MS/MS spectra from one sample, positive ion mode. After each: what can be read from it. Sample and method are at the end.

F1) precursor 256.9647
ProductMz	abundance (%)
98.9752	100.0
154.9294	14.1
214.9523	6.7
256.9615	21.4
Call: Reads as inorganic or metal-containing ion. Observed at 335 s.

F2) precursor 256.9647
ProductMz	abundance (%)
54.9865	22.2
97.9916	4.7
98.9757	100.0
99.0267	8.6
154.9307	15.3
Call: Reads as inorganic or metal-containing ion. This scan alone may not settle the call. Observed at 335 s.

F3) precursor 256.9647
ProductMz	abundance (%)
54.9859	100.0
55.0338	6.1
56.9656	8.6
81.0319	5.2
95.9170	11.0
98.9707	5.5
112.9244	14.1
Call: Reads as inorganic or metal-containing ion. Observed at 336 s.

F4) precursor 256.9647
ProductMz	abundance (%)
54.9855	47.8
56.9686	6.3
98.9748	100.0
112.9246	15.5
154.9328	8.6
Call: Reads as inorganic or metal-containing ion. Observed at 338 s.

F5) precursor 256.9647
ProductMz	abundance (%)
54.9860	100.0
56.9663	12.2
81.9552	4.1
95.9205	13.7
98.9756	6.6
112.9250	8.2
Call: Reads as inorganic or metal-containing ion. Observed at 340 s.

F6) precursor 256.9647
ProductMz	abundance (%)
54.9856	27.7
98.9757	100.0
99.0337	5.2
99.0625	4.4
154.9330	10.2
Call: Reads as inorganic or metal-containing ion. Observed at 342 s.

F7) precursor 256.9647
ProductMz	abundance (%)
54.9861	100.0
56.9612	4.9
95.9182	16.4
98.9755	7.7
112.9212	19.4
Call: Reads as inorganic or metal-containing ion. Observed at 343 s.

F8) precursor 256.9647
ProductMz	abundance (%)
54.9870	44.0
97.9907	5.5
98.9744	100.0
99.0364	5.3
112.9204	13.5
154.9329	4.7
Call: Reads as inorganic or metal-containing ion. Observed at 345 s.

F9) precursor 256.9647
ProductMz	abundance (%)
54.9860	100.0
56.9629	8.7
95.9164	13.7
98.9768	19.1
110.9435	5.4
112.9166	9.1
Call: Reads as inorganic or metal-containing ion. Observed at 345 s.

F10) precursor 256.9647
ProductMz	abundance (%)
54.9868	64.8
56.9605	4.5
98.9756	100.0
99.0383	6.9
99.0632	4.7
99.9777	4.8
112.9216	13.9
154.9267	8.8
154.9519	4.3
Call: Reads as inorganic or metal-containing ion. Observed at 355 s.

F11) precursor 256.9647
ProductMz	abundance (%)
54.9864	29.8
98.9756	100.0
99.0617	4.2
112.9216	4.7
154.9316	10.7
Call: Reads as inorganic or metal-containing ion. Observed at 360 s.

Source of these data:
Organism: Sarcandra glabra
MS platform: 6520B Q-TOF LC/MS
Preparation in this study: Purified compound standards analysed by LC-MS/MS on an Agilent 6520B Q-TOF in positive ion mode.
Run type: standard
Material: lindenane sesquiterpenoid standard, formula C23H28O5
Title: Lindenane sesquiterpenoids from Sarcandra glabra
Tags: Sarcandra glabra, Lindenane sesquiterpenoid
